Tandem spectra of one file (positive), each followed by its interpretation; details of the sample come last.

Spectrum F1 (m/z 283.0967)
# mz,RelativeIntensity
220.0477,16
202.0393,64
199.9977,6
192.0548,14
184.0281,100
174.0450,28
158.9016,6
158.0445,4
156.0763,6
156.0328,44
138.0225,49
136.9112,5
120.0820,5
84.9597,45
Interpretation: Probably not a sample metabolite as such: calcium adduct ion, CaC11H19N2O4+. Elutes at 36 s.

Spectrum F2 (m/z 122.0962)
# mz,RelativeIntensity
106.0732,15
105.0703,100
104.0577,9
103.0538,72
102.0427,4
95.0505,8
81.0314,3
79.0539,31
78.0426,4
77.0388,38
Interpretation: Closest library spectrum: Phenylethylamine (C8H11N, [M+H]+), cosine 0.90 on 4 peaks; too weak to name it. Candidate ion formulas, none certain: C8H12N+ (26% of fragment height). Under C8H12N+: fragment formulas: 105.0703 C8H9+, 79.0539 C6H7+, 77.0388 C6H5+. Mass differences fit NH3 to 105.0703, C2H7N to 77.0388. Elutes at 48 s.

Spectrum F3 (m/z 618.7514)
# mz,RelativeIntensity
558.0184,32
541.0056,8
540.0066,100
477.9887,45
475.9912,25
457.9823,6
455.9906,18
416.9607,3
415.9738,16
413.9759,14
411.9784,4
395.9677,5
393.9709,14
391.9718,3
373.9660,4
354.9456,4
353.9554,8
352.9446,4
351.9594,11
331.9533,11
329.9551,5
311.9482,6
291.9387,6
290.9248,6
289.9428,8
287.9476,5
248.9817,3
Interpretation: Likely inorganic or metal-containing ion. Elutes at 129 s.

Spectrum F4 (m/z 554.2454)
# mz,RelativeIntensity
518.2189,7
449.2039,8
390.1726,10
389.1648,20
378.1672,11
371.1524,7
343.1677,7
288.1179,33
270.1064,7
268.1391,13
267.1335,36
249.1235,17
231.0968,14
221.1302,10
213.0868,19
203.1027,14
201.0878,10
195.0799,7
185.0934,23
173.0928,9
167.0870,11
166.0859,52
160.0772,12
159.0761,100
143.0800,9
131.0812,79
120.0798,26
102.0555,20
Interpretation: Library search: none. No formula scored well. Fragments with one fitting formula: 159.0761 C6H11N2O3+, 131.0812 C5H11N2O2+. Elutes at 161 s.

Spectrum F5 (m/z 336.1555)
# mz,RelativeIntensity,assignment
289.2021,8,
247.0201,7,
240.1334,5,C11H18N3O3+ (loss of C5H4O2)
215.1386,30,C10H19N2O3+
213.1249,6,
196.1034,6,
195.1502,5,
186.1230,11,C8H16N3O2+
169.1335,16,C9H17N2O+
168.1027,5,
153.1014,6,C8H13N2O+
146.0981,5,
141.1032,6,
139.0857,7,C7H11N2O+
136.0765,5,
130.0988,8,
130.0680,6,
129.1019,100,C6H13N2O+
120.0822,6,
115.0878,5,
112.0759,9,C6H10NO+
111.0927,4,
110.0681,7,
102.0558,10,
86.0966,28,C5H12N+
84.0807,76,C5H10N+
84.0435,5,C4H6NO+
70.0662,26,
Interpretation: Ion formula probably C16H22N3O5+. This spectrum alone may not be enough to confirm it. Elutes at 169 s.
Chance of each structure for C16H21N3O5 [M+H]+: Tyr-Gly-Pro, NC(Cc1ccc(O)cc1)C(=O)NCC(=O)N1CCCC1C(=O)O: 0.46 | other: 0.54

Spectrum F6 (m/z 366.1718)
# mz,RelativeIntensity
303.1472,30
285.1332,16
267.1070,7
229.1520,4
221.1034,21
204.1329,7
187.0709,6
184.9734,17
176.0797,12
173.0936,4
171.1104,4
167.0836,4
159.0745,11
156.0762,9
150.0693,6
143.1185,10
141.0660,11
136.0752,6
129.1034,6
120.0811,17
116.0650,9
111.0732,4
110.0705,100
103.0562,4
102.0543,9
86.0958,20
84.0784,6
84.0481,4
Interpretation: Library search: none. No formula scored well. Fragments with one fitting formula: 156.0762 C6H10N3O2+, 141.0660 C6H9N2O2+, 136.0752 C8H10NO+, 120.0811 C8H10N+, 110.0705 C5H8N3+, 102.0543 C4H8NO2+, 86.0958 C5H12N+. Commonly read as 120.0811 (phenylalanine immonium), 110.0705 (histidine immonium), 86.0958 (leucine or isoleucine immonium), though other structures fit. Elutes at 174 s.

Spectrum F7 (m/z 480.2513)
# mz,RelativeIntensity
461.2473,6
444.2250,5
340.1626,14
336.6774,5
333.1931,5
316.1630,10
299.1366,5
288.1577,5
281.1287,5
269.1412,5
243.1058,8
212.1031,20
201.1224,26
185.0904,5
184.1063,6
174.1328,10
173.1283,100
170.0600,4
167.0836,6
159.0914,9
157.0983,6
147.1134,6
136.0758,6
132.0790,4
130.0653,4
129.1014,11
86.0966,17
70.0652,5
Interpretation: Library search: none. No formula scored well. Fragments with one fitting formula: 173.1283 C8H17N2O2+, 159.0914 C10H11N2+, 136.0758 C8H10NO+, 86.0966 C5H12N+, 70.0652 C4H8N+. Commonly read as 86.0966 (leucine or isoleucine immonium), though other structures fit. Elutes at 180 s.

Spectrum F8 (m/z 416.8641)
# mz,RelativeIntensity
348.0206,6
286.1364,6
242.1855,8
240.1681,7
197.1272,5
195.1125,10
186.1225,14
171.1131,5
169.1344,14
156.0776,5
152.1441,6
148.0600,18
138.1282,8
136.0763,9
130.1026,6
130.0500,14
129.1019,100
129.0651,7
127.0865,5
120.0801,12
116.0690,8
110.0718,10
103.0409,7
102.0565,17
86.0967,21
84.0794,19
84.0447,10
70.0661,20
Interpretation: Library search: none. No formula scored well. Fragments with one fitting formula: 148.0600 C5H10NO4+, 130.0500 C5H8NO3+, 129.1019 C6H13N2O+, 129.0651 C5H9N2O2+, 127.0865 C6H11N2O+, 120.0801 C8H10N+, 86.0967 C5H12N+, 84.0447 C4H6NO+. Commonly read as 86.0967 (leucine or isoleucine immonium), though other structures fit. Elutes at 182 s.

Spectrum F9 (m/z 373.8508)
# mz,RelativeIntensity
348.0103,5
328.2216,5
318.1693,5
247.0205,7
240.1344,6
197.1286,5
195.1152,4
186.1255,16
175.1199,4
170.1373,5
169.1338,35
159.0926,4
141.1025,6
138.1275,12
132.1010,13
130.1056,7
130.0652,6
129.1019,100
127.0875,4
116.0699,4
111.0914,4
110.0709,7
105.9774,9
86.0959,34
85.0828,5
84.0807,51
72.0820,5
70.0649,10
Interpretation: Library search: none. No formula scored well. Fragments with one fitting formula: 141.1025 C7H13N2O+, 138.1275 C9H16N+, 130.0652 C9H8N+, 129.1019 C6H13N2O+, 110.0709 C5H8N3+, 86.0959 C5H12N+, 84.0807 C5H10N+, 70.0649 C4H8N+. Commonly read as 86.0959 (leucine or isoleucine immonium), 84.0807 (lysine or pipecolate immonium), though other structures fit. Elutes at 186 s.

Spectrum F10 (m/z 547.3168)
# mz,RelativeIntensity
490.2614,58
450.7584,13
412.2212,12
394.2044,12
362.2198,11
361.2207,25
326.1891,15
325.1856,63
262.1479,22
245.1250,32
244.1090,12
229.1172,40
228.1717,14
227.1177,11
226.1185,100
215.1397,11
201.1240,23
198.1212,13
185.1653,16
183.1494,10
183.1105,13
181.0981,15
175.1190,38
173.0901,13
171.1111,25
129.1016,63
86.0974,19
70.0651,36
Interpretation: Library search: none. No formula scored well. Fragments with one fitting formula: 129.1016 C6H13N2O+, 70.0651 C4H8N+. Commonly read as 70.0651 (proline immonium), though other structures fit. Elutes at 199 s.

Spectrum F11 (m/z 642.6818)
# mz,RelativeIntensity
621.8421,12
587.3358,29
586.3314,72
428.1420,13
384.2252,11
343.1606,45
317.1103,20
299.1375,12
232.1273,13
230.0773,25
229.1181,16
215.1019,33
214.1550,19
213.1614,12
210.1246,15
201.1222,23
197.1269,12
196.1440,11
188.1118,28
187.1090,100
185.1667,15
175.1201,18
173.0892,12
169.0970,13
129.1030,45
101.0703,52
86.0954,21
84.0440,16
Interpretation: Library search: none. No formula scored well. Fragments with one fitting formula: 169.0970 C8H13N2O2+, 101.0703 C4H9N2O+, 84.0440 C4H6NO+. Commonly read as 84.0440 (glutamate or glutamine fragment), though other structures fit. Elutes at 207 s.

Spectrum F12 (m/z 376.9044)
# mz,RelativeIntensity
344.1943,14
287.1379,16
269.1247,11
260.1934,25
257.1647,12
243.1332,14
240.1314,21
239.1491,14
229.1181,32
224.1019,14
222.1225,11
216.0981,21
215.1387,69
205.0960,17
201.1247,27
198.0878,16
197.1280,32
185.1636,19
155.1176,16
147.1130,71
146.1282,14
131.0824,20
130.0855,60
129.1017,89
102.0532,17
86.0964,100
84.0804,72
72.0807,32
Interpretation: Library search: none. No formula scored well. Fragments with one fitting formula: 155.1176 C8H15N2O+, 147.1130 C6H15N2O2+, 146.1282 C6H16N3O+, 129.1017 C6H13N2O+, 86.0964 C5H12N+, 84.0804 C5H10N+, 72.0807 C4H10N+. Commonly read as 86.0964 (leucine or isoleucine immonium), 84.0804 (lysine or pipecolate immonium), though other structures fit. Elutes at 209 s.

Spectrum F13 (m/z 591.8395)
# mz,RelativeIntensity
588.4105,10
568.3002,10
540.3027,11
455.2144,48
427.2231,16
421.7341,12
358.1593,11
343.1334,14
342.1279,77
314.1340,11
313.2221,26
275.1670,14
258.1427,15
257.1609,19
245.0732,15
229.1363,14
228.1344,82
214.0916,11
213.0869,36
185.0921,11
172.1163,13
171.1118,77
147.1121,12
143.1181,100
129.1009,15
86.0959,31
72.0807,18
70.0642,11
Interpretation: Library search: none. No formula scored well. Fragments with one fitting formula: 147.1121 C6H15N2O2+, 143.1181 C7H15N2O+, 86.0959 C5H12N+, 72.0807 C4H10N+. Commonly read as 86.0959 (leucine or isoleucine immonium), though other structures fit. Elutes at 214 s.

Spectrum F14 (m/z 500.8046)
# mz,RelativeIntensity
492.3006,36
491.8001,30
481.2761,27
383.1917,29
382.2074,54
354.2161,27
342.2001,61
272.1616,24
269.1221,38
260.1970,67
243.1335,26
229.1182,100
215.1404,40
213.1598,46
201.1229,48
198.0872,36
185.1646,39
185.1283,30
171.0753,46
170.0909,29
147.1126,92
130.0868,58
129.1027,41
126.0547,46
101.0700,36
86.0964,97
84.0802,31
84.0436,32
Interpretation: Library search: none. No formula scored well. Fragments with one fitting formula: 171.0753 C7H11N2O3+, 147.1126 C6H15N2O2+, 126.0547 C6H8NO2+, 86.0964 C5H12N+, 84.0802 C5H10N+, 84.0436 C4H6NO+. Commonly read as 86.0964 (leucine or isoleucine immonium), 84.0802 (lysine or pipecolate immonium), 84.0436 (glutamate or glutamine fragment), though other structures fit. Elutes at 225 s.

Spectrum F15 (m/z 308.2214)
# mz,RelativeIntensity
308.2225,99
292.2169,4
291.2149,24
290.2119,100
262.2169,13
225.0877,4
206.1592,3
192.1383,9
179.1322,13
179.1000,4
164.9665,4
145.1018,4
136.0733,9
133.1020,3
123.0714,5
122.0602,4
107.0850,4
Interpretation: Ion formula probably C18H30NO3+. This spectrum alone may not be enough to confirm it. Elutes at 256 s.

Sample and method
Organism or sample type: Acinonyx jubatus
Mass spectrometer: maXis
Treatment: original diet (Special Beef)
Material: feces
Method: C18 positive ESI maXis
Health: healthy
Title: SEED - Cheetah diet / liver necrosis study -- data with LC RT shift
